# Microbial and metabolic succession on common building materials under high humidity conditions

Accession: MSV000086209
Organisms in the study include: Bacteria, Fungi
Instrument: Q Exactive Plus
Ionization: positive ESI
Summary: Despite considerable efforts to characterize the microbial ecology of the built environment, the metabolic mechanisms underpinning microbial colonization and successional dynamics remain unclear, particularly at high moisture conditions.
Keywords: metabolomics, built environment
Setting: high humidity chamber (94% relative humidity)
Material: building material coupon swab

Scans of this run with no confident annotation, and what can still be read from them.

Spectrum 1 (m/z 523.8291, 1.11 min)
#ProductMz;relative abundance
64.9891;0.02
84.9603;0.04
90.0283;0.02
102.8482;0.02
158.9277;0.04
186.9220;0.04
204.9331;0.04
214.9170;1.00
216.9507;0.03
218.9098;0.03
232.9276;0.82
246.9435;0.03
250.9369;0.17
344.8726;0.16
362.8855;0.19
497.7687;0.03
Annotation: Reads as inorganic or metal-containing ion.

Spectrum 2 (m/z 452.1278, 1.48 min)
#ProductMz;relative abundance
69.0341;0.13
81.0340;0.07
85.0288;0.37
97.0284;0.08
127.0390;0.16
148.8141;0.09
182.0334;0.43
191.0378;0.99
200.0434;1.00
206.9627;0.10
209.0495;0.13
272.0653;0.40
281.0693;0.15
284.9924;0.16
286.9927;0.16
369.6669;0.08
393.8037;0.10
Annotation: Precursor loses C6H12O6 to 272.0653. Fragments with one fitting formula: 85.0288 C4H5O2+, 81.0340 C5H5O+, 69.0341 C4H5O+. No confident formula. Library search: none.

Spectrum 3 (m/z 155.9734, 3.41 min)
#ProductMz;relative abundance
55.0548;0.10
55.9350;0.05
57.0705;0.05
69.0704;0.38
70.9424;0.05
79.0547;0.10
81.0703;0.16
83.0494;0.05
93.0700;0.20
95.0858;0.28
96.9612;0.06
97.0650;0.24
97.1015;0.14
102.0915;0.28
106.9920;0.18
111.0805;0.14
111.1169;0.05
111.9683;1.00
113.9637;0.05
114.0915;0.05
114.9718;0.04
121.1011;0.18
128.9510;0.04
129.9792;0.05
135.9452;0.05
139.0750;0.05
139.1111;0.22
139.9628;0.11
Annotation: No confident formula. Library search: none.

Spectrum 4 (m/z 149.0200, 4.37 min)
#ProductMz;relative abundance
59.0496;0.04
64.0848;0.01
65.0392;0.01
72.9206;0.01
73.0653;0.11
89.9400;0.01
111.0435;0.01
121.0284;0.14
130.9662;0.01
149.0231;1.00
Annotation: Ion formula C8H5O3+; adduct and structure open.

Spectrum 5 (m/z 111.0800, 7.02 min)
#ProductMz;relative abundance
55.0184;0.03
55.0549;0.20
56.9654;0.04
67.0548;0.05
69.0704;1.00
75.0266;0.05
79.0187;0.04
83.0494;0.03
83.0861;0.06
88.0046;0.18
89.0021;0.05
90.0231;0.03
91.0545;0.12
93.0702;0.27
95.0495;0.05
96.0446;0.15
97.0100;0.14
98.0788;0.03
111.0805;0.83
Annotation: C7H11O+; most likely C7H10O as [M+H]+. No structure assigned.
Peak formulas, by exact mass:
  55.0549 = C4H7+
  67.0548 = C5H7+
  69.0704 = C5H9+
  83.0861 = C6H11+
  93.0702 = C7H9+
  95.0495 = C6H7O+
  111.0805 = C7H11O+ precursor
Possible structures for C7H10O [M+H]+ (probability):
  hepta-3,5-dien-2-one, CC=CC=CC(C)=O, p=12%
  4-methylhexa-3,5-dien-2-one, C=CC(C)=CC(C)=O, p=6%
  other, p=82%

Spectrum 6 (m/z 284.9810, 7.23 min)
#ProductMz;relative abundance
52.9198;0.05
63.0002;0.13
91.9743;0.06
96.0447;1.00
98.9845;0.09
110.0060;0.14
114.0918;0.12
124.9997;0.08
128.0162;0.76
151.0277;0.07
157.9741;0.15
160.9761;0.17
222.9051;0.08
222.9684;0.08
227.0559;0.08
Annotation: No confident formula. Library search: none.

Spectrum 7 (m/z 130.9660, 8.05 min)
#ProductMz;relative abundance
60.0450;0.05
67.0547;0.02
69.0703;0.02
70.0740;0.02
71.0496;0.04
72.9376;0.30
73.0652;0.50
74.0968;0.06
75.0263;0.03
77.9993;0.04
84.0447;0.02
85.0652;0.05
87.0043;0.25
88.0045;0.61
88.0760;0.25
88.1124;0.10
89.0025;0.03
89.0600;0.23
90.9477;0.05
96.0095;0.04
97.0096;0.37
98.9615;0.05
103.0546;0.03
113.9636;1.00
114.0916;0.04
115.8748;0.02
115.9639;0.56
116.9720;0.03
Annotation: Likely iron adduct ion: FeC2H5NO2+.

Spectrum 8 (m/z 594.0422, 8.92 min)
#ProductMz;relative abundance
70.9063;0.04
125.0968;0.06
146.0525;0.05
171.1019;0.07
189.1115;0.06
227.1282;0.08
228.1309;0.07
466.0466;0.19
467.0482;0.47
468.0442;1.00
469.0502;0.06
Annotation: Fragments with one fitting formula: 171.1019 C9H15O3+, 125.0968 C8H13O+. No confident formula. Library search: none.
